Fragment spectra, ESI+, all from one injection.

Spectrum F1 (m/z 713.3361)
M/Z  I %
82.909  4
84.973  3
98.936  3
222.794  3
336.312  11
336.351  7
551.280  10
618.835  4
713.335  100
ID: Best ion formula, uncertain: C33H54NaO15+. This ion alone may not settle the call. Eluted at 403 s.

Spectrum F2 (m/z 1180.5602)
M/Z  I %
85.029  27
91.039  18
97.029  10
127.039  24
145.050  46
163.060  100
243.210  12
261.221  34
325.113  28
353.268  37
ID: Small ions: 127.039 C6H7O3+, 97.029 C5H5O2+, 91.039 C3H7O3+, 85.029 C4H5O2+. Eluted at 415 s.

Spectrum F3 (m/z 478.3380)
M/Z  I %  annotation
60.045  28  C2H6NO+
224.113  6  C8H18NO6+
280.263  10  C18H34NO+ (C6H14O7 lost)
298.274  15  C18H36NO2+ (C6H12O6 lost)
301.071  7
302.074  17
316.284  100  C18H38NO3+ (C6H10O5 lost)
358.296  5  C20H40NO4+ (C4H8O4 lost)
460.323  4
478.337  41  C24H48NO8+ precursor
ID: C24H48NO8+; most likely C24H47NO8 as [M+H]+. No structure assigned. (p = 0.85). Eluted at 405 s.

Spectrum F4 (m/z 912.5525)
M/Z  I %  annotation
184.133  7  C10H18NO2+
282.169  6  C15H24NO4+
297.169  7  C16H25O5+
313.273  16  C19H37O3+
538.407  7
570.437  12  C32H60NO7+
588.446  100  C32H62NO8+
670.479  7
750.501  45  C38H72NO13+ (C6H10O5 lost)
912.549  21  C44H82NO18+ precursor
ID: Best ion formula, uncertain: C44H82NO18+. (p = 0.51). Eluted at 451 s.

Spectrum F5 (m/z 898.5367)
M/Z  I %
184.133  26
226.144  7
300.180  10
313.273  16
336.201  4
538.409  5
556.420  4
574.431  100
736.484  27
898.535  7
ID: Neutral losses: C6H10O5 to 736.484, C12H20O10 to 574.431. Eluted at 447 s.

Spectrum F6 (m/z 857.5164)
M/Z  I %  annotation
85.029  6  C4H5O2+
145.050  6  C6H9O4+
163.060  10  C6H11O5+
261.222  14  C18H29O+
262.224  9
283.019  100  C6H13NaO9P+
353.269  9  C21H37O4+
575.502  12
597.485  6
857.510  7  C43H79NaO13P+ precursor
ID: Likely the lipid PI 34:2 (C43H79O13P, [M+Na]+). (p = 0.75). Eluted at 439 s.

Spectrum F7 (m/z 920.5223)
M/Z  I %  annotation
184.133  28  C10H18NO2+
193.788  4
300.181  7  C15H26NO5+
335.257  17  C21H35O3+
336.203  5  C15H30NO7+
578.406  7  C33H56NO7+
596.415  100  C33H58NO8+
735.499  4
758.466  27
920.524  6  C45H78NO18+ precursor
ID: Best ion formula, uncertain: C45H78NO18+. The call may need more than this one scan. (p = 0.51). Eluted at 418 s.

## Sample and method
Sample origin: Robinia hispida
Mass spectrometer: Orbitrap Fusion
Setting: botanical garden, adult live plants
Dataset: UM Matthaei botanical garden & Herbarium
Keywords: Plant peptides
